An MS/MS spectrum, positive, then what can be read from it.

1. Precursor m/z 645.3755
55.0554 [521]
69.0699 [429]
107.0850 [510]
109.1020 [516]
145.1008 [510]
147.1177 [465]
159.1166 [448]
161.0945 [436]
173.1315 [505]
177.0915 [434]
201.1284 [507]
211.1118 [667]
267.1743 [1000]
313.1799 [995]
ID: Low-mass fragments fit 159.1166 C12H15+, 145.1008 C11H13+, 107.0850 C8H11+, 69.0699 C5H9+. Elutes at 11.2 min.

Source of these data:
Organism: Sandwithia guyanensis
MS platform: 6520 Quadrupole Time-of-Flight LC/MS
Preparation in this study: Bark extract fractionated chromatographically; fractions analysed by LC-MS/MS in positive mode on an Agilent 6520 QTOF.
Sample: fraction: F13; material: bark
Data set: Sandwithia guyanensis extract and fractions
Keywords: Sandwithia, Euphorbiaceae
Accession: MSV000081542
